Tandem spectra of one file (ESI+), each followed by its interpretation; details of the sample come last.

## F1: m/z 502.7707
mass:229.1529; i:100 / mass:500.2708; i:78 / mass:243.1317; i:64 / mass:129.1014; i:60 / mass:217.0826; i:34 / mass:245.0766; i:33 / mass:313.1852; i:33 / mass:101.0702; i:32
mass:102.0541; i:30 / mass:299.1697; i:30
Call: By mass alone: 129.1014 C6H13N2O+, 102.0541 C4H8NO2+, 101.0702 C4H9N2O+. No confident formula. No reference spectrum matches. RT = 179 s

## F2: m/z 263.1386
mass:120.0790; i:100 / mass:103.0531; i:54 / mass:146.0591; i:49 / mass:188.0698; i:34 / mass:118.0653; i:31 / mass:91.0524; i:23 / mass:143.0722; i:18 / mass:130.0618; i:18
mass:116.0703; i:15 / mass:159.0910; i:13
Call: Ion C14H19N2O3+, likely [M+H]+ of C14H18N2O3; structure open. RT = 180 s.
Assigned peaks: 188.0698 C11H10NO2+ (loss of C3H9NO); 159.0910 C10H11N2+; 146.0591 C9H8NO+; 143.0722 C10H9N+•; 118.0653 C8H8N+; 116.0703 C5H10NO2+; 103.0531 C8H7+

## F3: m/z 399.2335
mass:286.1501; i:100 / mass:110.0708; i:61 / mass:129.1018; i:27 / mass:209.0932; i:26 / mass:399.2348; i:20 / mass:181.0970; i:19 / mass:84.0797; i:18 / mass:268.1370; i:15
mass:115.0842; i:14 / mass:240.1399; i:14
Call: Ion C17H31N6O5+, likely [M+H]+ of C17H30N6O5; structure open. This scan alone may not settle the call. RT = 180 s.
Assigned peaks: 399.2348 precursor; 286.1501 C11H20N5O4+; 209.0932 C13H11N3+•; 181.0970 C9H13N2O2+; 129.1018 C6H13N2O+; 110.0708 C5H8N3+; 84.0797 C5H10N+

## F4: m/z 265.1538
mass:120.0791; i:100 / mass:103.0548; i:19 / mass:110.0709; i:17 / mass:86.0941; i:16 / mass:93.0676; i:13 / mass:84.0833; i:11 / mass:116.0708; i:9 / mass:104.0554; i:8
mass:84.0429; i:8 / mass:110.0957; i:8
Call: Ion C14H21N2O3+, likely [M+H]+ of C14H20N2O3; structure open. RT = 182 s.
Assigned peaks: 120.0791 C8H10N+; 116.0708 C5H10NO2+; 110.0957 C7H12N+; 84.0429 C4H6NO+

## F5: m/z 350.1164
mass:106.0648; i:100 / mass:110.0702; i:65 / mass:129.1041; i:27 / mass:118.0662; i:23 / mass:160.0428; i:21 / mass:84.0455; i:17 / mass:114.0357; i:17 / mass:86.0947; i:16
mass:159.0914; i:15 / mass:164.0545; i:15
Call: [M+H]+ of C16H19N3O4S; a weak lead is Ampicillin, CC1(C)SC2C(NC(=O)C(N)c3ccccc3)C(=O)N2C1C(=O)O or something close to it. RT = 182 s.
Chance of each structure for C16H19N3O4S [M+H]+: Ampicillin, CC1(C)SC2C(NC(=O)C(N)c3ccccc3)C(=O)N2C1C(=O)O (56%); none of these (44%)
Assigned peaks: 159.0914 C10H11N2+; 114.0357 C5H8NS+; 110.0702 C5H8N3+; 106.0648 C7H8N+

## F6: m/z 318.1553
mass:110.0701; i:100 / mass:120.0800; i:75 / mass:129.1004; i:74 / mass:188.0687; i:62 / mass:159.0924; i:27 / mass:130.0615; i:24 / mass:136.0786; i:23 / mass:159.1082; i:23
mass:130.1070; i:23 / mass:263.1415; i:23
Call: By mass alone: 120.0800 C8H10N+, 110.0701 C5H8N3+. Formula candidates: C15H20N5O3+, score 0.16. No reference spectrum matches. RT = 183 s

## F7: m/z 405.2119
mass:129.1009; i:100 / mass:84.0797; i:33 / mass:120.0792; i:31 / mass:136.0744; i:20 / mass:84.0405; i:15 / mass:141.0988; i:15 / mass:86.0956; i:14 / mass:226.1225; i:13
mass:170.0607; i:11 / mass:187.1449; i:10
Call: Ion formula probably C20H29N4O5+. RT = 183 s.
Assigned peaks: 136.0744 C8H10NO+; 129.1009 C6H13N2O+; 120.0792 C8H10N+; 86.0956 C5H12N+; 84.0797 C5H10N+

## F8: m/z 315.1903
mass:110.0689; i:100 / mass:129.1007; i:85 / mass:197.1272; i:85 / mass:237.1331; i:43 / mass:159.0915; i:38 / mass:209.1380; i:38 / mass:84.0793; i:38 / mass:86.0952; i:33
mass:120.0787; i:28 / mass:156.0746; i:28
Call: Ion formula probably C15H27N2O5+. This scan alone may not settle the call. RT = 183 s

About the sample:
Organism: Homo sapiens
MS platform: maXis
Study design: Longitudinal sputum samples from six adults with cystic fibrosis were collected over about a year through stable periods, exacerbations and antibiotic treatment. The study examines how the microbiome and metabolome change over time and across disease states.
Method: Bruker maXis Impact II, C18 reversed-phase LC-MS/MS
Clinical group: cystic fibrosis
Extract: ethyl acetate and methanol
Material: sputum
Dataset: Longitudinal CF Sputum Samples
